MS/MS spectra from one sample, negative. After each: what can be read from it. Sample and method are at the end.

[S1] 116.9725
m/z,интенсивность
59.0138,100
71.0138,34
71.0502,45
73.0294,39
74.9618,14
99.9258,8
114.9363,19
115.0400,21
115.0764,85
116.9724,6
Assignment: Neutral losses: C2H2O to 74.9618. No confident formula. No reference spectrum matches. tR 43 s. Energy setting: 30.

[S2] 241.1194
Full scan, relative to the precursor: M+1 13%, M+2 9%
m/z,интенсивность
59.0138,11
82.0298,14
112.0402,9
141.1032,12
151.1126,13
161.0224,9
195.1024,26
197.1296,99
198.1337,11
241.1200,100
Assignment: Neutral losses: CO2 to 197.1296. Main product ions: 197.1296 C10H17N2O2-, 82.0298 C4H4NO-. Ion formula probably C11H17N2O4-. Confidence 0.61. tR 47 s. Energy setting: 30.
Ranked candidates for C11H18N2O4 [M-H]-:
Pyroglutamylleucine, CC(C)CC(NC(=O)C1CCC(=O)N1)C(=O)O: 0.38
PyroglutamylIsoleucine, CCC(C)C(NC(=O)C1CCC(=O)N1)C(=O)O: 0.03
not listed: 0.59

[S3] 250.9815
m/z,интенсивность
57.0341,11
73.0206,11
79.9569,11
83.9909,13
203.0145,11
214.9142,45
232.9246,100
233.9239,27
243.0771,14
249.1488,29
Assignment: Likely inorganic or metal-containing ion. Confidence 0.80. tR 180 s. Energy setting: 30.

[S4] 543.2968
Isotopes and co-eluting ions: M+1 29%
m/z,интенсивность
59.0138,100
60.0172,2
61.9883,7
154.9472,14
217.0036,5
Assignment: Ion formula probably C31H43O8-. Confidence 0.65. tR 226 s. Energy setting: 30.
Ranked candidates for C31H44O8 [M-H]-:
Meproscillarin, COC1C(C)OC(OC2C=C3CCC4C(CCC5(C)C(c6ccc(=O)oc6)CCC45O)C3(C)CC2)C(O)C1O: 0.14
not listed: 0.86

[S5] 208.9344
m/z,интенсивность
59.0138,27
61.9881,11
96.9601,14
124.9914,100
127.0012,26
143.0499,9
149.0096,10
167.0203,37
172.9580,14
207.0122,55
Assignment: Neutral losses: HCl to 172.9580. No confident formula. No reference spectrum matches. tR 539 s. Energy setting: 30.

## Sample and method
Organism or sample type: Homo sapiens
Mass spectrometer: Thermo Q Exactive Orbitrap
Sample metadata: clinical group: treatment-resistant depression; material: blood serum; treatment: placebo; chromatography: Reversed phase; ACQUITY UPLC BEH C18 (50 x 2.1 mm, 1.7 µm); sample source: Blood serum
Project: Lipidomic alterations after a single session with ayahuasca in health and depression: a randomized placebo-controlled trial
